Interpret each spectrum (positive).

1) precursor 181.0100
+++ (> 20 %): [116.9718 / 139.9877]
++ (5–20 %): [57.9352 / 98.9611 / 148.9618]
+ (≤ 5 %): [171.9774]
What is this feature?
Reads as inorganic or metal-containing ion. It comes off at 10.7 min.

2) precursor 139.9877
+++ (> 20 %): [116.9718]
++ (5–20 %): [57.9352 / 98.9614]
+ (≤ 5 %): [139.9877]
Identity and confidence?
Reads as inorganic or metal-containing ion. It comes off at 10.3 min.

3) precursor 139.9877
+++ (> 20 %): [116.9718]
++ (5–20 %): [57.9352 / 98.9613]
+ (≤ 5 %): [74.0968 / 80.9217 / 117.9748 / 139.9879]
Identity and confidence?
Reads as inorganic or metal-containing ion. It comes off at 10.9 min.

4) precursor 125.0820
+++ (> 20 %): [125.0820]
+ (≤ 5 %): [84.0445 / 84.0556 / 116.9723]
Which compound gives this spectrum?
The ion is C5H9N4+. A better scan would help confirm this. It comes off at 10.4 min.

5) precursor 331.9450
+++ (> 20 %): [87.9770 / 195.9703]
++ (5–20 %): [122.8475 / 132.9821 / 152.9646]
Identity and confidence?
Reads as inorganic or metal-containing ion. It comes off at 11.4 min.

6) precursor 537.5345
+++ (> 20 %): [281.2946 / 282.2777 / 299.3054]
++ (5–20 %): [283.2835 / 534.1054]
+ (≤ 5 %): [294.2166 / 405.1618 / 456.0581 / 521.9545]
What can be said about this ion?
The ion is C34H69N2O2+. It comes off at 11.4 min.

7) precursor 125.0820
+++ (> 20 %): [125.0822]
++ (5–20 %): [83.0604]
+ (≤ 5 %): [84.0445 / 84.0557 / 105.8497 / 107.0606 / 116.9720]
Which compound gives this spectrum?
Best ion formula, uncertain: C5H9N4+. It comes off at 11.0 min.

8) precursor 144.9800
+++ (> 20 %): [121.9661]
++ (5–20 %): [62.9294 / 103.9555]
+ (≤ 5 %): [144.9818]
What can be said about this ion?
Reads as inorganic or metal-containing ion. A better scan would help confirm this. It comes off at 11.3 min.

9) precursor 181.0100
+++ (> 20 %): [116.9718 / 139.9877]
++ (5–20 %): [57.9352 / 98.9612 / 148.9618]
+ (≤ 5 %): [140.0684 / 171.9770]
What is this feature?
Reads as inorganic or metal-containing ion. It comes off at 11.3 min.

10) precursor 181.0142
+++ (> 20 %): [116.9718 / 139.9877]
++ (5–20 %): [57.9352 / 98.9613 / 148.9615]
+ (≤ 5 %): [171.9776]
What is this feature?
Reads as inorganic or metal-containing ion. It comes off at 10.6 min.

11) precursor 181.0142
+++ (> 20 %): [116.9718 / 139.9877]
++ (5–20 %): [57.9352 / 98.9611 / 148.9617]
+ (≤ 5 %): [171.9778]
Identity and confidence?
Reads as inorganic or metal-containing ion. It comes off at 10.9 min.

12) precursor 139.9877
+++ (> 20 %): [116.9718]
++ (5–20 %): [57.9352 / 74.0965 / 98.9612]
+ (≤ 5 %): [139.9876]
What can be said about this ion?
Reads as inorganic or metal-containing ion. It comes off at 11.3 min.

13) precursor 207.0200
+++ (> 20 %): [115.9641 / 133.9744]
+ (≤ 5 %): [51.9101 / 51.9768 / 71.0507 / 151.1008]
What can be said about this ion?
Reads as inorganic or metal-containing ion. It comes off at 10.4 min.

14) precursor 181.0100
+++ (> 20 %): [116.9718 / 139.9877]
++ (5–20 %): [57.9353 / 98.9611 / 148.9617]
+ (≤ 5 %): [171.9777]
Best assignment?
Reads as inorganic or metal-containing ion. It comes off at 10.4 min.

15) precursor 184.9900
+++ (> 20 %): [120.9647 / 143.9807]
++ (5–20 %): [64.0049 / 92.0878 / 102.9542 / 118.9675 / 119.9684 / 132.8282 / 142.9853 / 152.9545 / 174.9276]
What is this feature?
Reads as inorganic or metal-containing ion. It comes off at 10.3 min.

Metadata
Species: Rattus
MS platform: Q Exactive
Preparation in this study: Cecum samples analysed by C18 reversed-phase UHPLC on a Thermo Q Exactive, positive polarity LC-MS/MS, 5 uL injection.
Material: cecum
Method: C18 reversed-phase UHPLC, Q Exactive, positive mode
Dataset: SEED - Rat Cecum
